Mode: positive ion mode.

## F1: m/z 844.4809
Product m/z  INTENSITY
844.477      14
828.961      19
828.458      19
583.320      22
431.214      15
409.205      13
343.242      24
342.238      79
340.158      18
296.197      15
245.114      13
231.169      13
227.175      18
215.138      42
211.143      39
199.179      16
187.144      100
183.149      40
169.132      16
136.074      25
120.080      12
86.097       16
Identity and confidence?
By mass alone: 86.097 C5H12N+. Possible markers: 86.097 (leucine or isoleucine immonium). Retention 4.6 min.

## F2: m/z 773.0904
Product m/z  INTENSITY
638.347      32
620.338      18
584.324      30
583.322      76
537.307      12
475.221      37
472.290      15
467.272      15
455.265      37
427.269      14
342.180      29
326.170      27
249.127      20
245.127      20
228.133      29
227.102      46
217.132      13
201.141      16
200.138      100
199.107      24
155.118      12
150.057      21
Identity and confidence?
No confident match or formula. Retention 4.7 min.

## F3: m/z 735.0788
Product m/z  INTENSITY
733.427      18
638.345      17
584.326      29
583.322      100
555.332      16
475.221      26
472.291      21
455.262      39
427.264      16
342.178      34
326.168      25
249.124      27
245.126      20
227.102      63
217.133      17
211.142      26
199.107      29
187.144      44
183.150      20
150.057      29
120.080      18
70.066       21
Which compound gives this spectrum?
By mass alone: 70.066 C4H8N+. Possible markers: 70.066 (proline immonium). Retention 4.7 min.

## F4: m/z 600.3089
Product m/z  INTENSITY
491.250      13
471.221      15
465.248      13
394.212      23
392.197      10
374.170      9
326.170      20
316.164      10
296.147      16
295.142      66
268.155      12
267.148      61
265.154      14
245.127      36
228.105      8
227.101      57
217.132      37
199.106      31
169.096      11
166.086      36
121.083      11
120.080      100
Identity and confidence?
Unassigned. Retention 4.8 min.

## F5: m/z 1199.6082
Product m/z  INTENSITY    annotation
1199.606     61           precursor
1034.529     11
807.407      11
806.407      27
737.374      12
736.372      40
735.369      100
710.370      11
709.369      27
638.320      9
570.290      19
562.299      12
492.252      21
491.249      92
471.223      13
465.247      27
394.210      28
326.170      28
295.143      26
267.148      10           C17H19N2O+
245.127      12
227.102      17           C10H15N2O4+
What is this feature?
Best ion formula, uncertain: C64H83N10O13+. Retention 4.8 min.
Ranked candidates for C64H82N10O13 [M+H]+: CC(NC(=O)C(NC(=O)C(Cc1ccccc1)NC(=O)C(N)Cc1ccccc1)C(C)C)C(=O)N1CCCC1C(=O)NC(Cc1ccccc1)C(=O)N1CCCC1C(=O)NC(CCC(=O)O)C(=O)NC(C(=O)NC(Cc1ccccc1)C(=O)O)C(C)C (in silico) 0.11 | other 0.89

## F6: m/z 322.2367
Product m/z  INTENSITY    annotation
322.238      100          precursor
304.225      4            C19H30NO2+ loss of H2O
291.213      11
290.209      47           C18H28NO2+ loss of CH4O
263.214      3
262.215      10           C17H28NO+ loss of C2H4O2
182.029      4
179.125      5
136.078      9
123.069      4
122.061      5            C7H8NO+
Which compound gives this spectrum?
Tentatively methyl 12-(5-hydroxy-6-methyl-2-pyridinyl)dodecanoate, COC(=O)CCCCCCCCCCCc1ccc(O)c(C)n1 or a related isomer (C19H31NO3, [M+H]+). Retention 4.8 min.
Ranked candidates for C19H31NO3 [M+H]+: methyl 12-(5-hydroxy-6-methyl-2-pyridinyl)dodecanoate, COC(=O)CCCCCCCCCCCc1ccc(O)c(C)n1 0.27 | other 0.73

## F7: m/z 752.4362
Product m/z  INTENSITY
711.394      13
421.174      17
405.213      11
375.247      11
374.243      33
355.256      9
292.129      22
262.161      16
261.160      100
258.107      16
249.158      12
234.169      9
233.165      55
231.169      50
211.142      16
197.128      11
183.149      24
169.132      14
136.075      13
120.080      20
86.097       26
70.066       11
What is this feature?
By mass alone: 86.097 C5H12N+, 70.066 C4H8N+. Possible markers: 86.097 (leucine or isoleucine immonium). Retention 4.9 min.

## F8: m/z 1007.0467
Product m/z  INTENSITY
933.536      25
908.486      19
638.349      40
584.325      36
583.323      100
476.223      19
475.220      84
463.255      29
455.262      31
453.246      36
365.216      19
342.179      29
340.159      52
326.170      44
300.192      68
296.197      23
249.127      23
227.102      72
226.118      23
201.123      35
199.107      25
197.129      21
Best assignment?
Unassigned. Retention 5.0 min.

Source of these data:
Organism: Mus musculus
Acquired on: impact
Study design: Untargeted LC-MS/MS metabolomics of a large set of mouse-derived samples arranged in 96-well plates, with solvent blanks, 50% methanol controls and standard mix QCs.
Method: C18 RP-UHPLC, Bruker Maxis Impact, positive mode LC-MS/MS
